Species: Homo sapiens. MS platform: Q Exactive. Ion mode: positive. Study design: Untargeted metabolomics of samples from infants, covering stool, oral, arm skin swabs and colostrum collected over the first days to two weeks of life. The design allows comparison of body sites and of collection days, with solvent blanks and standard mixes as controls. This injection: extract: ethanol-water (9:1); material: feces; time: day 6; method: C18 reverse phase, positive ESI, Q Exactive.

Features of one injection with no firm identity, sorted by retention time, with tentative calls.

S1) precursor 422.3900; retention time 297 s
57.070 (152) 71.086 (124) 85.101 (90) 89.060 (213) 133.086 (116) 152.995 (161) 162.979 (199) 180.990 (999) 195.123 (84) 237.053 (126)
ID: Fragments with one fitting formula: 133.086 C6H13O3+, 89.060 C4H9O2+, 85.101 C6H13+, 71.086 C5H11+, 57.070 C4H9+. Possible markers: 89.060 (polyethylene glycol unit). No confident formula. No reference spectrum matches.

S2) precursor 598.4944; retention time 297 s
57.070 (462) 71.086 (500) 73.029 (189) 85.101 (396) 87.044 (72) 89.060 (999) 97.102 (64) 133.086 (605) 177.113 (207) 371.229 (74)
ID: Fragments with one fitting formula: 133.086 C6H13O3+, 97.102 C7H13+, 89.060 C4H9O2+, 87.044 C4H7O2+, 85.101 C6H13+, 73.029 C3H5O2+, 71.086 C5H11+, 57.070 C4H9+. Possible markers: 133.086 (polyethylene glycol unit), 89.060 (polyethylene glycol unit). No confident formula. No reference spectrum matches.

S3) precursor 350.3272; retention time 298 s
57.070 (205)[C4H9+] 71.086 (202)[C5H11+] 85.101 (134)[C6H13+] 89.060 (982) 90.063 (44) 107.071 (60)[C4H11O3+] 133.086 (198) 151.097 (999)[C6H15O4+ (C13H29N lost)] 152.100 (65) 333.301 (88)[C19H41O4+ (NH3 lost)]
ID: Tentatively 2-[2-(2-tridecoxyethoxy)ethoxy]ethanol, CCCCCCCCCCCCCOCCOCCOCCO or a related isomer (C19H40O4, [M+NH4]+). Likely class: Organooxygen compounds.
Chance of each structure for C19H40O4 [M+NH4]+: 0.59 2-[2-(2-tridecoxyethoxy)ethoxy]ethanol, CCCCCCCCCCCCCOCCOCCOCCO; 0.07 2-[2-[2-(11-methyldodecoxy)ethoxy]ethoxy]ethanol, CC(C)CCCCCCCCCCOCCOCCOCCO; 0.34 other

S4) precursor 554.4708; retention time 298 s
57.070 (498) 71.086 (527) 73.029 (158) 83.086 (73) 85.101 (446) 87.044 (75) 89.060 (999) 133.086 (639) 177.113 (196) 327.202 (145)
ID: Fragments with one fitting formula: 133.086 C6H13O3+, 89.060 C4H9O2+, 87.044 C4H7O2+, 85.101 C6H13+, 83.086 C6H11+, 73.029 C3H5O2+, 71.086 C5H11+, 57.070 C4H9+. Possible markers: 133.086 (polyethylene glycol unit), 89.060 (polyethylene glycol unit). No confident formula. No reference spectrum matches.

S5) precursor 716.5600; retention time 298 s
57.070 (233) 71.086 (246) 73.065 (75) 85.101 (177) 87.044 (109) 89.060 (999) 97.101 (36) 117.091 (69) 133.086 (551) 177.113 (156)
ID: Fragments with one fitting formula: 133.086 C6H13O3+, 117.091 C6H13O2+, 89.060 C4H9O2+, 87.044 C4H7O2+, 85.101 C6H13+, 73.065 C4H9O+, 71.086 C5H11+, 57.070 C4H9+. Possible markers: 133.086 (polyethylene glycol unit), 89.060 (polyethylene glycol unit). No confident formula. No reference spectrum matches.

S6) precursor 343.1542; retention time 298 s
89.060 (26) 91.054 (11) 95.049 (13) 95.086 (11) 105.034 (635)[C7H5O+] 106.037 (43) 133.086 (18) 163.076 (999)[C10H11O2+ (C10H12O3 lost)] 164.079 (116) 307.263 (12)
ID: Tentatively Di(propylene glycol) dibenzoate, CC(COCC(C)OC(=O)c1ccccc1)OC(=O)c1ccccc1 (C20H22O5, [M+H]+).
Chance of each structure for C20H22O5 [M+H]+: 0.61 Di(propylene glycol) dibenzoate, CC(COCC(C)OC(=O)c1ccccc1)OC(=O)c1ccccc1; 0.11 2-(2-benzoyloxypropoxy)propyl benzoate, CC(COC(=O)c1ccccc1)OCC(C)OC(=O)c1ccccc1; 0.10 3-(3-benzoyloxypropoxy)propyl benzoate, O=C(OCCCOCCCOC(=O)c1ccccc1)c1ccccc1; 0.09 2-(1-benzoyloxypropan-2-yloxy)propyl benzoate, CC(COC(=O)c1ccccc1)OC(C)COC(=O)c1ccccc1; 0.09 other

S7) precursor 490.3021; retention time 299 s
57.070 (303)[C4H9+] 113.024 (999)[C5H5O3+] 166.998 (77) 169.086 (481)[C9H13O3+] 170.090 (52) 211.094 (96) 259.081 (95)[C11H15O7+] 315.144 (345)[C15H23O7+ (C9H21NO2 lost)] 316.148 (54) 371.207 (235)[C19H31O7+ (C5H13NO2 lost)]
ID: C24H44NO9+; most likely C24H40O9 as [M+NH4]+. No structure assigned. A better scan would help confirm this.

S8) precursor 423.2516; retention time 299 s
57.070 (196)[C4H9+] 71.086 (201)[C5H11+] 85.101 (157)[C6H13+] 89.060 (208)[C4H9O2+] 133.086 (110)[C6H13O3+] 152.995 (174)[C3H6O5P+] 162.979 (210)[C4H4O5P+] 180.990 (999)[C4H6O6P+] 195.123 (146) 237.053 (125)[C8H14O6P+ (C12H26O lost)]
ID: Best ion formula, uncertain: C20H40O7P+.
Chance of each structure for C20H39O7P [M+H]+: 0.13 (1,4-dioctoxy-1,4-dioxobutan-2-yl)phosphonic acid, CCCCCCCCOC(=O)CC(C(=O)OCCCCCCCC)P(=O)(O)O; 0.09 dibutyl 2-dibutoxyphosphorylbutanedioate, CCCCOC(=O)CC(C(=O)OCCCC)P(=O)(OCCCC)OCCCC; 0.78 other

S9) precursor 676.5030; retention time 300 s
57.070 (302)[C4H9+] 71.086 (283)[C5H11+] 85.101 (158)[C6H13+] 87.044 (186)[C4H7O2+] 89.060 (999) 121.065 (180)[C8H9O+] 133.086 (644) 177.113 (164) 184.074 (145)[C9H12O4+•] 333.279 (159)[C22H37O2+]
ID: Tentatively CCCCCCCCCCCCc1ccc(OCCOCCOCCOCCOCCOCCOCCOCCOCCO)cc1 or a related isomer (C36H66O10, [M+NH4]+). Likely class: Phenol ethers.
Chance of each structure for C36H66O10 [M+NH4]+: 0.31 CCCCCCCCCCCCc1ccc(OCCOCCOCCOCCOCCOCCOCCOCCOCCO)cc1; 0.69 other

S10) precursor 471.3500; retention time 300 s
57.071 (445)[C4H9+] 69.070 (367)[C5H9+] 81.070 (423)[C6H9+] 83.086 (428)[C6H11+] 95.086 (539)[C7H11+] 97.065 (411)[C6H9O+] 109.101 (452)[C8H13+] 125.060 (395)[C7H9O2+] 143.071 (357)[C7H11O3+] 453.337 (999)[C30H45O3+ (H2O lost)]
ID: Best ion formula, uncertain: C30H47O4+. A better scan would help confirm this.

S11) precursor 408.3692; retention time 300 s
57.070 (311)[C4H9+] 71.086 (347)[C5H11+] 85.101 (250)[C6H13+] 89.060 (999) 107.070 (73)[C4H11O3+] 133.086 (461) 177.113 (102) 195.123 (581)[C8H19O5+] 391.342 (258)[C22H47O5+ (NH3 lost)] 392.346 (72)
ID: Tentatively 2-[2-[2-(2-tetradecoxyethoxy)ethoxy]ethoxy]ethanol, CCCCCCCCCCCCCCOCCOCCOCCOCCO or a related isomer (C22H46O5, [M+NH4]+).
Chance of each structure for C22H46O5 [M+NH4]+: 0.69 2-[2-[2-(2-tetradecoxyethoxy)ethoxy]ethoxy]ethanol, CCCCCCCCCCCCCCOCCOCCOCCOCCO; 0.31 other

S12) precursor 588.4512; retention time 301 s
57.070 (330)[C4H9+] 71.086 (300)[C5H11+] 85.101 (193)[C6H13+] 89.060 (999) 121.065 (320)[C8H9O+] 133.086 (636) 165.091 (234)[C10H13O2+] 177.113 (165) 333.279 (187) 403.234 (164)[C20H35O8+ (C12H27N lost)]
ID: Tentatively CCCCCCCCCCCCc1ccc(OCCOCCOCCOCCOCCOCCOCCO)cc1 or a related isomer (C32H58O8, [M+NH4]+).
Chance of each structure for C32H58O8 [M+NH4]+: 0.09 CCCCCCCCCCCCc1ccc(OCCOCCOCCOCCOCCOCCOCCO)cc1; 0.03 CCCCCCCCCCC(C)c1ccc(OCCOCCOCCOCCOCCOCCOCCO)cc1 (in silico); 0.88 other

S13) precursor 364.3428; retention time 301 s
57.070 (350)[C4H9+] 71.086 (409)[C5H11+] 85.101 (248)[C6H13+] 89.060 (999) 90.063 (41) 107.071 (61)[C4H11O3+] 133.086 (245) 151.097 (936)[C6H15O4+] 152.100 (66) 347.317 (136)[C20H43O4+ (NH3 lost)]
ID: [M+NH4]+ of C20H42O4; probably 2-[2-(2-tetradecoxyethoxy)ethoxy]ethanol, CCCCCCCCCCCCCCOCCOCCOCCO or a near isomer. Likely class: Organooxygen compounds.
Chance of each structure for C20H42O4 [M+NH4]+: 0.70 2-[2-(2-tetradecoxyethoxy)ethoxy]ethanol, CCCCCCCCCCCCCCOCCOCCOCCO; 0.30 other

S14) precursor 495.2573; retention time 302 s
57.070 (332)[C4H9+] 71.086 (353)[C5H11+] 85.101 (224)[C6H13+] 89.060 (999)[C4H9O2+] 133.086 (532)[C6H13O3+] 177.112 (158)[C8H17O4+] 283.175 (187)[C12H27O7+] 365.194 (117)[C18H30NaO6+ (C6H10O3 lost)] 479.395 (123) 495.258 (425)[C24H40NaO9+ (precursor)]
ID: C24H40NaO9+; most likely C24H40O9 as [M+Na]+. No structure assigned. Another ion of the same compound would help confirm this.

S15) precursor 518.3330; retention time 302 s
57.071 (313)[C4H9+] 59.050 (520)[C3H7O+] 81.070 (512)[C6H9+] 87.044 (454)[C4H7O2+] 95.086 (259)[C7H11+] 109.101 (198)[C8H13+] 149.096 (205)[C10H13O+] 167.107 (400)[C10H15O2+] 191.107 (218)[C12H15O2+] 209.118 (999)[C12H17O3+]
ID: C26H48NO9+; most likely C26H44O9 as [M+NH4]+. No structure assigned.
